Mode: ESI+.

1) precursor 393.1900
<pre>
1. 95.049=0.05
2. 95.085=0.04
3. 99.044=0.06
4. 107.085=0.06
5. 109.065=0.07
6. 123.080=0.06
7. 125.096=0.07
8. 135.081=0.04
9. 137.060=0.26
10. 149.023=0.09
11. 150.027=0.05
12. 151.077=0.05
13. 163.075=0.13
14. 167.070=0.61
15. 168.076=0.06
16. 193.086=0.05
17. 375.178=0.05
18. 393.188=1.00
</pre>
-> Likely metal adduct ion. Eluted at 2.6 min.

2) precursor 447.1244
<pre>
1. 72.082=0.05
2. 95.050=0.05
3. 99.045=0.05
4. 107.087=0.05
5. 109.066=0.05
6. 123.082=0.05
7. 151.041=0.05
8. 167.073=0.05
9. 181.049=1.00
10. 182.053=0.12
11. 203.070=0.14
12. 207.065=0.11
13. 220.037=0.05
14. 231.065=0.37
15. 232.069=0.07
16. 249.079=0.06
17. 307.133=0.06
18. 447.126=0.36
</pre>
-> By mass alone: 99.045 C5H7O2+, 95.050 C6H7O+. No confident formula. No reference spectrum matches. Eluted at 2.4 min.

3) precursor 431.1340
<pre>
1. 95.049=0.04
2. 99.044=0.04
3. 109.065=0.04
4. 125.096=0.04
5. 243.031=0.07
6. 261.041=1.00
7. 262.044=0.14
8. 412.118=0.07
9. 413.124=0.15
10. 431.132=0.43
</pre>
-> Mass differences fit H2O to 413.124. Formula candidates: C23H19N4O5+ (93% of fragment height). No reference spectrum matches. Eluted at 2.6 min.

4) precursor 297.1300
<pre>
1. 81.070=0.13 [C6H9+]
2. 93.070=0.12 [C7H9+]
3. 95.049=0.14 [C6H7O+]
4. 95.085=0.13 [C7H11+]
5. 97.065=0.13 [C6H9O+]
6. 99.044=0.15 [C5H7O2+]
7. 107.049=0.17 [C7H7O+]
8. 107.085=0.14 [C8H11+]
9. 109.065=0.17 [C7H9O+]
10. 111.080=0.12 [C7H11O+]
11. 123.080=0.12
12. 125.060=0.12 [C7H9O2+]
13. 125.096=0.17
14. 133.065=0.47 [C9H9O+]
15. 135.080=0.12 [C9H11O+]
16. 211.076=0.20 [C14H11O2+ (CH10O4 lost)]
17. 279.164=0.12
18. 297.134=1.00 [C15H21O6+ (precursor)]
</pre>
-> Best ion formula, uncertain: C15H21O6+. The call may need more than this one scan. Eluted at 2.7 min.

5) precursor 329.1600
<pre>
1. 71.050=0.22 [C4H7O+]
2. 99.044=0.21 [C5H7O2+]
3. 107.085=0.32 [C8H11+]
4. 123.080=0.27
5. 125.096=0.29
6. 127.112=0.32 [C8H15O+]
7. 137.060=1.00 [C8H9O2+]
8. 138.063=0.32
9. 151.075=0.29 [C9H11O2+]
10. 155.107=0.22 [C9H15O2+]
11. 163.075=0.80 [C10H11O2+]
12. 164.079=0.26
13. 181.050=0.31 [C9H9O4+]
14. 189.091=0.24
15. 191.055=0.41 [C7H11O6+]
16. 193.159=0.21 [C13H21O+]
17. 209.117=0.21 [C12H17O3+]
18. 296.160=0.23
</pre>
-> Best ion formula, uncertain: C16H25O7+. This scan alone may not settle the call. Eluted at 2.5 min.

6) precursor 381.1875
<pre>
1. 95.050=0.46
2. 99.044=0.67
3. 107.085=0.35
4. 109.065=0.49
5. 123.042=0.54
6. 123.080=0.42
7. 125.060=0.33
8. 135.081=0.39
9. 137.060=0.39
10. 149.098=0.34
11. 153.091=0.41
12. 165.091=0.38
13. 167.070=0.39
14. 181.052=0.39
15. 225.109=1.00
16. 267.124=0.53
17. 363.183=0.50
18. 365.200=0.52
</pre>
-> By mass alone: 107.085 C8H11+, 95.050 C6H7O+. No confident formula. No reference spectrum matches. Eluted at 2.7 min.

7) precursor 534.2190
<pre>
1. 57.034=0.41 [C3H5O+]
2. 85.028=0.07 [C4H5O2+]
3. 103.039=0.08 [C4H7O3+]
4. 127.039=0.11 [C6H7O3+]
5. 145.049=0.06 [C6H9O4+]
6. 211.096=1.00 [C11H15O4+]
7. 212.100=0.14
</pre>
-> C23H36NO13+; most likely C23H32O13 as [M+NH4]+. No structure assigned. Eluted at 2.6 min.

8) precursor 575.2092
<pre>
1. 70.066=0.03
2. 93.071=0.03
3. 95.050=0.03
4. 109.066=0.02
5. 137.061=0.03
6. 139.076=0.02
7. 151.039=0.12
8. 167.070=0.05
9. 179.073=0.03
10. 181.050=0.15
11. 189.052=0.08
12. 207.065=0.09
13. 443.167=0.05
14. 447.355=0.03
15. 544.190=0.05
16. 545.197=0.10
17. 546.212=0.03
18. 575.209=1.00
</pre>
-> Mass differences fit CH2O to 545.197, C5H8O4 to 443.167. By mass alone: 109.066 C7H9O+, 95.050 C6H7O+, 93.071 C7H9+, 70.066 C4H8N+. No confident formula. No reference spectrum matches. Eluted at 2.7 min.

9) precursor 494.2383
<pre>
1. 99.080=0.04 [C6H11O+]
2. 133.065=0.05 [C9H9O+]
3. 181.049=0.04 [C9H9O4+]
4. 211.075=0.13 [C14H11O2+]
5. 223.075=0.13 [C15H11O2+]
6. 223.115=0.08
7. 237.091=0.37 [C16H13O2+]
8. 238.099=0.08
9. 251.106=0.09 [C17H15O2+]
10. 251.142=0.07 [C18H19O+]
11. 261.127=0.26 [C19H17O+]
12. 262.130=0.06
13. 279.137=1.00
14. 280.140=0.21
15. 297.147=0.59 [C19H21O3+]
16. 298.151=0.15
17. 447.347=0.04
</pre>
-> Composition C25H36NO9+; not identified further. Eluted at 2.4 min.

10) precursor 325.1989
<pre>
1. 81.034=0.11 [C5H5O+]
2. 95.049=0.09 [C6H7O+]
3. 95.086=0.08 [C7H11+]
4. 99.044=0.15 [C5H7O2+]
5. 109.065=0.11 [C7H9O+]
6. 121.065=0.10 [C8H9O+]
7. 123.044=0.13 [C7H7O2+]
8. 123.080=0.13
9. 131.049=0.10 [C9H7O+]
10. 133.065=0.29 [C9H9O+]
11. 135.080=0.12 [C9H11O+]
12. 137.060=0.78 [C8H9O2+]
13. 151.075=0.15 [C9H11O2+]
14. 163.075=0.55 [C10H11O2+]
15. 181.049=1.00 [C9H9O4+]
16. 182.053=0.12
17. 307.157=0.08
18. 325.203=0.57 [C18H29O5+ (precursor)]
</pre>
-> C18H29O5+; most likely C18H28O5 as [M+H]+. No structure assigned. This scan alone may not settle the call. Eluted at 2.5 min.

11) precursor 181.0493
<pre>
1. 65.039=0.08 [C5H5+]
2. 67.054=0.04 [C5H7+]
3. 72.937=0.02
4. 82.041=0.03
5. 85.028=0.07 [C4H5O2+ (C5H4O2 lost)]
6. 95.049=0.03 [C6H7O+ (C3H2O3 lost)]
7. 97.065=0.04 [C6H9O+ (C3O3 lost)]
8. 110.036=0.05
9. 111.044=0.03 [C6H7O2+ (C3H2O2 lost)]
10. 113.964=0.14
11. 125.060=0.05 [C7H9O2+ (C2O2 lost)]
12. 131.974=0.06
13. 138.031=0.03
14. 141.958=0.03
15. 142.026=0.05
16. 159.969=0.04
17. 171.065=0.16
18. 181.049=1.00 [C9H9O4+ (precursor)]
</pre>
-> Composition C9H9O4+; not identified further. Possibly formed in the source. Eluted at 2.4 min.

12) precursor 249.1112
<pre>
1. 81.070=0.09 [C6H9+]
2. 93.070=0.12 [C7H9+]
3. 97.101=0.18 [C7H13+]
4. 107.085=0.12 [C8H11+]
5. 125.096=0.25
6. 131.085=0.12 [C10H11+]
7. 133.101=0.11 [C10H13+]
8. 135.081=0.10 [C9H11O+]
9. 159.080=0.19 [C11H11O+ (C3H6O3 lost)]
10. 161.096=0.09 [C11H13O+ (C3H4O3 lost)]
11. 187.075=0.13 [C12H11O2+ (C2H6O2 lost)]
12. 189.094=0.14
13. 189.114=0.17
14. 208.085=0.14
15. 227.059=0.17
16. 233.117=0.10
17. 245.069=0.40
18. 249.111=1.00 [C14H17O4+ (precursor)]
</pre>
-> Composition C14H17O4+; not identified further. Eluted at 2.6 min.

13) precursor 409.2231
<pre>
1. 85.065=0.04 [C5H9O+]
2. 95.049=0.05 [C6H7O+]
3. 95.085=0.04 [C7H11+]
4. 97.065=0.03 [C6H9O+]
5. 99.044=0.07 [C5H7O2+]
6. 109.065=0.04 [C7H9O+]
7. 123.080=0.04
8. 125.096=0.05
9. 127.039=0.05 [C6H7O3+]
10. 137.060=0.03 [C8H9O2+]
11. 137.096=0.03 [C9H13O+]
12. 149.096=0.04
13. 153.091=0.03 [C9H13O2+]
14. 167.070=0.05 [C9H11O3+]
15. 181.049=0.03 [C9H9O4+]
16. 391.210=0.11 [C20H32NaO6+ (H2O lost)]
17. 393.195=0.05
18. 409.222=1.00 [C20H34NaO7+ (precursor)]
</pre>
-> C20H34NaO7+; most likely C20H34O7 as [M+Na]+. No structure assigned. Eluted at 2.7 min.

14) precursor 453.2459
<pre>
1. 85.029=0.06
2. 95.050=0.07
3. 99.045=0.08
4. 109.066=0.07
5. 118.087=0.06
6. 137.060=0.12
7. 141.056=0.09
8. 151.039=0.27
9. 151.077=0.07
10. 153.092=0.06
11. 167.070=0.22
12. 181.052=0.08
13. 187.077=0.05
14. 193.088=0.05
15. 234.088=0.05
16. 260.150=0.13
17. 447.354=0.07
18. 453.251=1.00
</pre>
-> By mass alone: 118.087 C5H12NO2+, 109.066 C7H9O+, 99.045 C5H7O2+, 85.029 C4H5O2+. No confident formula. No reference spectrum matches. Eluted at 2.6 min.

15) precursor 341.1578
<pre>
1. 81.034=0.03 [C5H5O+]
2. 99.044=0.03 [C5H7O2+]
3. 111.080=0.02 [C7H11O+]
4. 137.060=0.03 [C8H9O2+]
5. 140.047=0.03
6. 155.070=0.04 [C8H11O3+]
7. 181.049=0.57 [C9H9O4+]
8. 267.156=0.09 [C13H24NaO4+ (C2H2O3 lost)]
9. 325.090=0.03
10. 341.157=1.00 [C15H26NaO7+ (precursor)]
</pre>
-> Best ion formula, uncertain: C15H26NaO7+. Another ion of the same compound would help confirm this. Eluted at 2.7 min.

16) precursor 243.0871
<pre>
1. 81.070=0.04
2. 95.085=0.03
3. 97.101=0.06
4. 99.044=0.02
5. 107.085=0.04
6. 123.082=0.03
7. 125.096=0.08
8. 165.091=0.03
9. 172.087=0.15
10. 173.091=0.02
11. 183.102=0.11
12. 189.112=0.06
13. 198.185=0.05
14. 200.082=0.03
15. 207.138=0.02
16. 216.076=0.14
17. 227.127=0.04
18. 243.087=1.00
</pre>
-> [M+H]+ of C12H10N4O2; best candidate, uncertain: lumichrome, Cc1cc2nc3[nH]c(=O)[nH]c(=O)c3nc2cc1C. Eluted at 2.6 min.

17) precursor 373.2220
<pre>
1. 95.085=0.22 [C7H11+]
2. 99.044=0.15 [C5H7O2+]
3. 107.086=0.14 [C8H11+]
4. 109.065=0.10 [C7H9O+]
5. 109.101=0.72 [C8H13+]
6. 119.085=0.40 [C9H11+]
7. 121.101=0.11
8. 123.080=0.13
9. 133.101=0.27 [C10H13+]
10. 135.117=1.00 [C10H15+]
11. 136.120=0.12
12. 137.060=0.12 [C8H9O2+]
13. 137.096=0.18 [C9H13O+]
14. 151.148=0.10 [C11H19+]
15. 175.148=0.53 [C13H19+]
16. 193.159=0.69 [C13H21O+]
17. 194.162=0.11
18. 211.169=0.44 [C13H23O2+]
</pre>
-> C19H33O7+; most likely C19H32O7 as [M+H]+. No structure assigned. Likely class: Fatty Acyls. Eluted at 2.5 min.
Chance of each structure for C19H32O7 [M+H]+: CC1=CC(=O)CC(C)(C)C1CCC(C)OC1OC(CO)C(O)C(O)C1O, p=12%; not listed, p=88%

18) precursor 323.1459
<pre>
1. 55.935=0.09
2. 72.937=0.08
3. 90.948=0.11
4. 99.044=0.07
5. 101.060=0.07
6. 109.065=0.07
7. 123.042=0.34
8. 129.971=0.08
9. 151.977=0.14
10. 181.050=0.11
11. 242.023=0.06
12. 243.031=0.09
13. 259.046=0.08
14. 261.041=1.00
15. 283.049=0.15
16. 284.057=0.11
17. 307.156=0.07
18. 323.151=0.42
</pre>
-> C15H24NaO6+; most likely C15H24O6 as [M+Na]+. No structure assigned. Some main peaks are unassigned, so the spectrum may be mixed. Eluted at 2.6 min.

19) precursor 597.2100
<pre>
1. 107.050=0.05 [C7H7O+]
2. 127.039=0.06 [C6H7O3+]
3. 137.060=0.07 [C8H9O2+]
4. 151.039=0.08 [C8H7O3+]
5. 159.080=0.04 [C11H11O+]
6. 167.070=0.36 [C9H11O3+]
7. 181.049=1.00 [C9H9O4+]
8. 182.053=0.10
9. 187.075=0.07 [C12H11O2+]
10. 191.070=0.07 [C11H11O3+]
11. 219.104=0.05
12. 221.081=0.05 [C12H13O4+]
13. 233.081=0.46 [C13H13O4+]
14. 234.084=0.07
15. 263.091=0.14 [C14H15O5+]
16. 387.146=0.05
17. 417.154=0.21 [C22H25O8+]
18. 418.158=0.06
</pre>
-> [M+H]+ of C28H36O14; a weak lead is COc1cc(C(=O)C2COC(c3cc(OC)c(OC4OC(CO)C(O)C(O)C4O)c(OC)c3)C2CO)cc(OC)c1O or something close to it. Likely class: Lignan glycosides. Eluted at 2.4 min.

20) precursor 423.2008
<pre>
1. 107.049=0.05 [C7H7O+]
2. 131.049=0.06 [C9H7O+]
3. 161.059=0.08 [C10H9O2+]
4. 163.075=0.17 [C10H11O2+]
5. 167.070=1.00 [C9H11O3+]
6. 168.073=0.11
7. 181.086=0.05 [C10H13O3+]
8. 193.086=0.21 [C11H13O3+]
</pre>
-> [M+H]+ of C22H30O8; best candidate, uncertain: 5,5'-Dimethoxysecoisolariciresinol, COc1cc(CC(CO)C(CO)Cc2cc(OC)c(O)c(OC)c2)cc(OC)c1O. Likely class: Dibenzylbutane lignans. Eluted at 2.6 min.
Chance of each structure for C22H30O8 [M+H]+: 5,5'-Dimethoxysecoisolariciresinol, COc1cc(CC(CO)C(CO)Cc2cc(OC)c(O)c(OC)c2)cc(OC)c1O, p=56%; COc1cc(CC(O)C(O)CC(O)CCc2cc(OC)c(O)c(OC)c2)ccc1O, p=4%; not listed, p=40%

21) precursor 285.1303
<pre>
1. 57.034=0.06 [C3H5O+]
2. 101.060=0.07 [C5H9O2+]
3. 109.065=0.05 [C7H9O+]
4. 125.060=0.31 [C7H9O2+]
5. 127.075=0.08 [C7H11O2+]
6. 137.060=1.00 [C8H9O2+]
7. 138.063=0.11
8. 139.075=0.07 [C8H11O2+]
9. 154.062=0.15
10. 179.070=0.38 [C10H11O3+]
11. 181.049=0.34
12. 198.052=0.23
13. 209.117=0.15 [C12H17O3+ (H5NaO3 lost)]
14. 213.076=0.29
15. 251.127=0.23
16. 261.041=0.05
17. 269.137=0.28
18. 285.130=0.32 [C12H22NaO6+ (precursor)]
</pre>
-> C12H22NaO6+; most likely C12H22O6 as [M+Na]+. No structure assigned. Another ion of the same compound would help confirm this. Eluted at 2.6 min.

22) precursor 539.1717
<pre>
1. 137.060=0.07 [C8H9O2+]
2. 151.039=0.05 [C8H7O3+]
3. 167.070=0.08 [C9H11O3+]
4. 175.076=0.05 [C11H11O2+]
5. 181.049=0.32 [C9H9O4+]
6. 181.088=0.05
7. 185.042=0.11 [C6H10NaO5+]
8. 189.091=0.04 [C12H13O2+]
9. 219.102=0.16 [C13H15O3+]
10. 233.078=0.12 [C11H14NaO4+]
11. 267.088=0.08 [C13H15O6+]
12. 329.084=0.32 [C12H18NaO9+]
13. 330.093=0.05
14. 395.131=0.04
15. 477.174=0.13 [C22H30NaO10+ (CH2O3 lost)]
16. 478.178=0.04
17. 479.163=0.04
18. 539.174=1.00 [C23H32NaO13+ (precursor)]
</pre>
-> [M+Na]+ of C23H32O13; a weak lead is COc1cc(C=CCO)cc(OC)c1OC1OC(COC(=O)CC(C)(O)CC(=O)O)C(O)C(O)C1O or something close to it. This scan alone may not settle the call. Eluted at 2.6 min.
Chance of each structure for C23H32O13 [M+Na]+: COc1cc(C=CCO)cc(OC)c1OC1OC(COC(=O)CC(C)(O)CC(=O)O)C(O)C(O)C1O, p=26%; not listed, p=74%

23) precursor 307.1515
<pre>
1. 83.086=0.06 [C6H11+]
2. 85.029=0.05 [C4H5O2+]
3. 95.086=0.05 [C7H11+]
4. 99.044=0.10 [C5H7O2+]
5. 103.039=0.04 [C4H7O3+]
6. 107.086=0.05 [C8H11+]
7. 109.065=0.05 [C7H9O+]
8. 123.082=0.06
9. 125.098=0.04
10. 126.091=0.13
11. 127.041=0.05
12. 149.096=0.05
13. 166.088=0.08
14. 167.069=0.04
15. 181.049=0.14 [C9H9O4+]
16. 181.108=0.05 [C7H17O5+]
17. 291.173=0.07
18. 307.150=1.00 [C15H24NaO5+ (precursor)]
</pre>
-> C15H24NaO5+; most likely C15H24O5 as [M+Na]+. No structure assigned. This scan alone may not settle the call. Eluted at 2.7 min.

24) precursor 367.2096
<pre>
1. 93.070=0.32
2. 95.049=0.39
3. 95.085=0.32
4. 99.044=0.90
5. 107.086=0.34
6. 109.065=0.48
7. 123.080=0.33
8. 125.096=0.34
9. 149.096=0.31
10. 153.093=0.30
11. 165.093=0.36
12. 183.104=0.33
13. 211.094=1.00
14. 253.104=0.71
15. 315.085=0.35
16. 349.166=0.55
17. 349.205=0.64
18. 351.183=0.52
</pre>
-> By mass alone: 107.086 C8H11+, 95.085 C7H11+, 93.070 C7H9+. No confident formula. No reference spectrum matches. Eluted at 2.6 min.

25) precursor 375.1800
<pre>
1. 99.044=0.10 [C5H7O2+]
2. 123.082=0.08
3. 131.049=0.12 [C9H7O+]
4. 133.066=0.11
5. 137.060=0.88 [C8H9O2+]
6. 138.065=0.09
7. 151.075=0.18 [C9H11O2+]
8. 161.059=0.14 [C10H9O2+]
9. 163.075=0.45 [C10H11O2+]
10. 167.070=0.59 [C9H11O3+]
11. 175.075=0.08 [C11H11O2+]
12. 177.091=1.00 [C11H13O2+]
13. 178.094=0.16
14. 179.070=0.14 [C10H11O3+]
15. 193.086=0.52 [C11H13O3+]
16. 194.089=0.07
17. 195.102=0.12 [C11H15O3+]
18. 221.117=0.08 [C13H17O3+]
</pre>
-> C21H27O6+; most likely C21H26O6 as [M+H]+. No structure assigned. Eluted at 2.6 min.
Chance of each structure for C21H26O6 [M+H]+: Hexahydrocurcumin, COc1cc(CCC(=O)CC(O)CCc2ccc(O)c(OC)c2)ccc1O, p=5%; CC=Cc1cc(OC)c(O)c(C(CO)Cc2cc(OC)c(O)c(OC)c2)c1, p=4%; COc1cc(C2Oc3c(OC)cc(CCCO)cc3C2C)cc(OC)c1O (in silico), p=4%; not listed, p=87%

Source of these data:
Sample origin: Homo sapiens
Acquired on: Q Exactive
Preparation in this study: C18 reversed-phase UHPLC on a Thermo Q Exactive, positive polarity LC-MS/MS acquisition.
Sample: material: feces; method: C18 RP-UHPLC, positive mode, Q Exactive
Study: ONR HumanStudy
Tags: Sleep
